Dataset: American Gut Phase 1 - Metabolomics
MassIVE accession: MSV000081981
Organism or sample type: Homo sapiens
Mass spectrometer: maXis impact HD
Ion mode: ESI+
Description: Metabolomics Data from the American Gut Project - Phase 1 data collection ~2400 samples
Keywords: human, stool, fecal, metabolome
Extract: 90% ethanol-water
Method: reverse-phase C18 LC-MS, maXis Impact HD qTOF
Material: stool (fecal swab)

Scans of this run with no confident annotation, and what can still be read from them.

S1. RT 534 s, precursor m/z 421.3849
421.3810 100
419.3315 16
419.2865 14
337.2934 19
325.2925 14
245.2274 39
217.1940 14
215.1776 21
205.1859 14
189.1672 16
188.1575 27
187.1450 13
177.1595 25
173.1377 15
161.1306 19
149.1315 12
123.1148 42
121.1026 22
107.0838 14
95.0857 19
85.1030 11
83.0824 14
Best ion formula, uncertain: C31H49+. This scan alone may not settle the call.

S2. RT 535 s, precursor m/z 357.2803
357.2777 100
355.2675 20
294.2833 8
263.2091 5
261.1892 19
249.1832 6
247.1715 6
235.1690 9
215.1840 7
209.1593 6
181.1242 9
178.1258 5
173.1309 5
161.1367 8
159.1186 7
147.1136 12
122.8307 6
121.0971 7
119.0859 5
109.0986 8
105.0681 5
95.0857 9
Best ion formula, uncertain: C24H37O2+.

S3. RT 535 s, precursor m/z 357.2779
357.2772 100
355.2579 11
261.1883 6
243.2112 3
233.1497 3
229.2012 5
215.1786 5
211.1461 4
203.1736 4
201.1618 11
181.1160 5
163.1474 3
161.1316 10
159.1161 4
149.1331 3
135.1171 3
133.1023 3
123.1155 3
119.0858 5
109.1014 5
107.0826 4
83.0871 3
Composition C24H37O2+; not identified further.

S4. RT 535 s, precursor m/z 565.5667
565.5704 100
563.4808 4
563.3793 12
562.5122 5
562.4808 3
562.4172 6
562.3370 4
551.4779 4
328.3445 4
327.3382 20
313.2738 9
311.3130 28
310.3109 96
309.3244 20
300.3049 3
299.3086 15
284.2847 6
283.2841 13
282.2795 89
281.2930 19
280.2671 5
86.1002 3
Candidate ion formulas, none certain: C36H73N2O2+, score 0.35. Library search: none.

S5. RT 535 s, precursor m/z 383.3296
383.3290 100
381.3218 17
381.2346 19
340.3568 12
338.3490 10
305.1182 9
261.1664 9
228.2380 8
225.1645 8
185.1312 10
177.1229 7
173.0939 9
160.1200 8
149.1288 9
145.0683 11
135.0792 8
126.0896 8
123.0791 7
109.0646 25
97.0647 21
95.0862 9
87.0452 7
Best ion formula, uncertain: C27H43O+. This scan alone may not settle the call.

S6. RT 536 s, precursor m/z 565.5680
565.5668 94 precursor
563.3724 5
562.5159 3
562.4902 2
562.3156 3
328.3367 4
327.3328 9
312.3215 3
311.3169 17
311.0138 3
310.3103 100 C20H40NO+
309.3239 13 C20H41N2+
304.3355 3
300.3286 2
299.3022 19
283.2838 19
282.2783 78 C18H36NO+
281.2978 21
280.2429 3
279.1767 2
149.1340 2
132.0958 3
Best ion formula, uncertain: C36H73N2O2+. This scan alone may not settle the call. (p = 0.82).
Structure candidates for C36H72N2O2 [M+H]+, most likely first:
N-[2-(hexadecanoylamino)ethyl]octadecanamide, CCCCCCCCCCCCCCCCCC(=O)NCCNC(=O)CCCCCCCCCCCCCCC, p=15%
N-[4-(hexadecanoylamino)butyl]hexadecanamide, CCCCCCCCCCCCCCCC(=O)NCCCCNC(=O)CCCCCCCCCCCCCCC, p=5%
something else, p=80%

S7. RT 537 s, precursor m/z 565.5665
565.5674 100 precursor
563.4043 2
563.3719 2
563.3449 2
552.4957 1
547.5475 2
510.2511 1
328.3407 4
327.3362 13 C20H43N2O+
311.3146 10
310.3115 52 C20H40NO+
309.3268 10 C20H41N2+
300.3035 4
299.3073 14
284.2773 2
283.2845 9
283.1889 1
282.2798 58 C18H36NO+
282.2049 1
281.2951 8 C18H37N2+
117.0890 2
81.0706 2
Likely N-[2-(hexadecanoylamino)ethyl]octadecanamide, CCCCCCCCCCCCCCCCCC(=O)NCCNC(=O)CCCCCCCCCCCCCCC or a close isomer (C36H72N2O2, [M+H]+). (p = 0.72).
Structure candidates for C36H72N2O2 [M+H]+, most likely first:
N-[2-(hexadecanoylamino)ethyl]octadecanamide, CCCCCCCCCCCCCCCCCC(=O)NCCNC(=O)CCCCCCCCCCCCCCC, p=72%
something else, p=28%

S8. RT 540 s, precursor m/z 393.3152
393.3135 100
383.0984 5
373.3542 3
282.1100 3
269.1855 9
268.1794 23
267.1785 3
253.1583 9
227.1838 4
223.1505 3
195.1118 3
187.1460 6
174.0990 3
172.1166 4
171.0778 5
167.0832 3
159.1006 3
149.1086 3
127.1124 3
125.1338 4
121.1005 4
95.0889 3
Best ion formula, uncertain: C28H41O+. This scan alone may not settle the call.

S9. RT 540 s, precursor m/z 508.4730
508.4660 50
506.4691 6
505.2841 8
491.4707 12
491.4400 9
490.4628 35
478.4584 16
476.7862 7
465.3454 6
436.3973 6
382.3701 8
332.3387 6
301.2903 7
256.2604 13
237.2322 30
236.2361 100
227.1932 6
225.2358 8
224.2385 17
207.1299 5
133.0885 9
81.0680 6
Neutral losses: H2O to 490.4628. Candidate ion formulas, none certain: C32H62NO3+, score 0.89. Top candidate: [M+H]+ of C32H61NO3. Under C32H62NO3+: peaks explained: 490.4628 C32H60NO2+, 478.4584 C31H60NO2+, 236.2361 C16H30N+. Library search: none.

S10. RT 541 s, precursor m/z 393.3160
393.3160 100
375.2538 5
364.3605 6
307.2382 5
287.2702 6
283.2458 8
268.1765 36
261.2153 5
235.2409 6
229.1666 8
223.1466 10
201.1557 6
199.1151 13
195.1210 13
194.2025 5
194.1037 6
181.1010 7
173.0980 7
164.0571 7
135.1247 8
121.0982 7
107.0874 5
Best ion formula, uncertain: C28H41O+. This scan alone may not settle the call.

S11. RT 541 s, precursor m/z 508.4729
508.4732 51 precursor
506.5384 11
490.4618 32 C32H60NO2+
478.4573 23
466.6776 11
365.6703 9
361.1050 10
283.1573 12
272.2564 19 C16H34NO2+
267.1766 10
257.2691 8
256.2649 10
255.2354 8
254.2482 22 C16H32NO+
251.1980 8
237.2426 29
237.2175 11
236.2371 100 C16H30N+
224.2402 16
147.1178 8
125.1361 11
96.0791 8
Likely the lipid Cer 32:2;O2 (C32H61NO3, [M+H]+). (p = 0.75)

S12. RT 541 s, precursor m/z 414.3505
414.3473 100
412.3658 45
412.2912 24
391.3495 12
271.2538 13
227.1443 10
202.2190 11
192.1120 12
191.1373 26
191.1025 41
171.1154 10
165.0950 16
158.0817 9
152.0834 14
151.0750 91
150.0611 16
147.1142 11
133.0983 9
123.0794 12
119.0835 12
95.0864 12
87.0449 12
By mass alone: 158.0817 C7H12NO3+, 87.0449 C4H7O2+. Formula: undetermined. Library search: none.

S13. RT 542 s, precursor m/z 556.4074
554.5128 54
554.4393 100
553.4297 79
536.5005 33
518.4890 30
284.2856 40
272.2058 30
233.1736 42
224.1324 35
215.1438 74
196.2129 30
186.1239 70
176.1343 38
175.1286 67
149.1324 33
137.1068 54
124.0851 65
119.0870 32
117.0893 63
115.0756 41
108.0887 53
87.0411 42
By mass alone: 149.1324 C11H17+, 137.1068 C8H13N2+, 115.0756 C6H11O2+. Formula: undetermined. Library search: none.

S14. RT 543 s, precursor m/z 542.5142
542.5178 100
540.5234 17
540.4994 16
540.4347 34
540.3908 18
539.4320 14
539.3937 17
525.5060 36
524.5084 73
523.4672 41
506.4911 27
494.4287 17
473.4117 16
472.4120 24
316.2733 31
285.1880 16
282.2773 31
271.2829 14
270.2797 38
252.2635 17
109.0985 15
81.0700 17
Neutral losses: 2 H2O to 506.4911. By mass alone: 81.0700 C6H9+. Formula: undetermined. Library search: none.

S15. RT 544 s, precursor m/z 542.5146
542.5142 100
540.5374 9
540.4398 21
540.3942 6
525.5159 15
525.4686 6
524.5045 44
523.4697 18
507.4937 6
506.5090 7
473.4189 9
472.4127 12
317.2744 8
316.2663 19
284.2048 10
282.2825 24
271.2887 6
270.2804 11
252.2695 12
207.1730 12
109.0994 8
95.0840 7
Best ion formula, uncertain: C33H68NO4+.

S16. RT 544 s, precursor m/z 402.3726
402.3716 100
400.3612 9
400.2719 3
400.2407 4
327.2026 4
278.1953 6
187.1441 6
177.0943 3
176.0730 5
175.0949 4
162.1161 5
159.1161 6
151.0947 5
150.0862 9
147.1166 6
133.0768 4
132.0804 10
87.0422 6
Best ion formula, uncertain: C27H48NO+.

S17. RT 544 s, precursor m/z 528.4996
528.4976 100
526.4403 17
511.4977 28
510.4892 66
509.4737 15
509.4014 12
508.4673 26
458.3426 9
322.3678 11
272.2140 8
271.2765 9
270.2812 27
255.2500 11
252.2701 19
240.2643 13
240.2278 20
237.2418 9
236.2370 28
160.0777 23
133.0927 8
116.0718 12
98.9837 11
Best ion formula, uncertain: C32H66NO4+.

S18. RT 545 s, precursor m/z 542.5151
542.5150 100 precursor
540.5585 4
540.4482 18
526.5139 4
525.5074 12
524.5037 52 C33H66NO3+
524.4476 4
523.4751 9
506.4839 8
472.4128 9
317.2720 4
316.2652 9
288.2891 4 C17H38NO2+
282.2802 13 C18H36NO+
272.2573 4 C16H34NO2+
271.2872 5
270.2790 17 C17H36NO+
256.2620 6 C16H34NO+
252.2700 11
238.2525 4 C16H32N+
207.1803 5
149.1278 4
Ion C33H68NO4+, likely [M+H]+ of C33H67NO4; structure open. Likely class: Sphingolipids. (p = 0.88)

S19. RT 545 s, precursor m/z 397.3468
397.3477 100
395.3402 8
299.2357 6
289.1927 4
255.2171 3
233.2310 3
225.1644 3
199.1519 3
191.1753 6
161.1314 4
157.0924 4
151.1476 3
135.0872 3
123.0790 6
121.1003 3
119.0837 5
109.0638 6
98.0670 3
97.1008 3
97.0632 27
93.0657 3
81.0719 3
Best ion formula, uncertain: C28H45O+.

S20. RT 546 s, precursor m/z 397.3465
397.3466 100 precursor
395.3278 4
379.3329 1 C28H43+
313.2562 2
219.1893 1
201.1244 1
173.1281 1
145.0987 1
135.1163 2 C10H15+
131.0813 2
125.1318 2 C9H17+
123.1221 1
123.0794 2 C8H11O+
121.1021 1
121.0643 2 C8H9O+
119.0850 2 C9H11+
109.0993 3
109.0639 12 C7H9O+
107.0837 3
98.0676 2
97.1024 2
97.0639 16 C6H9O+
Best ion formula, uncertain: C28H45O+. (p = 0.86).
Structure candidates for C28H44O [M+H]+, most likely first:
CC(C)C(C)C=CC(C)C1CCC2C3CCC4=CC(=O)CCC4(C)C3CCC12C, p=14%
C=C(C)C(C)CCC(C)C1CCC2C3CCC4=CC(=O)CCC4(C)C3CCC12C, p=12%
C=CC(C)CCCC(C)C1CCC2C3CCC4=CC(=O)CCC4(C)C3CCC12C, p=11%
CC(C)=C(C)CCC(C)C1CCC2C3CCC4=CC(=O)CCC4(C)C3CCC12C, p=10%
CCC(C=CCC1CCC2C3CCC4=CC(=O)CCC4(C)C3CCC12C)C(C)C, p=5%
something else, p=48%

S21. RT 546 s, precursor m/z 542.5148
542.5140 100 precursor
540.5052 13
540.4326 11
539.5386 7
525.5073 27
524.5026 61 C33H66NO3+
522.4918 13
507.4908 12
506.4947 20 C33H64NO2+
472.4193 13
317.2708 6
316.2625 6
282.2751 12
270.2805 28
268.2572 5
256.2590 9
252.2697 8 C17H34N+
137.1262 6
109.1036 6
97.1015 7 C7H13+
95.0849 8 C7H11+
83.0865 6
Best ion formula, uncertain: C33H68NO4+. (p = 0.89)

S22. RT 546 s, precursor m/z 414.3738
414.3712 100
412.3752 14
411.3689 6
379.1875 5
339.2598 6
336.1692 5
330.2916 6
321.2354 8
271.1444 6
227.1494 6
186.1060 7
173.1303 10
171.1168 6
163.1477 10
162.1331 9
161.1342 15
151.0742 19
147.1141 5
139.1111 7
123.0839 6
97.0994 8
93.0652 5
Best ion formula, uncertain: C28H48NO+. This scan alone may not settle the call.
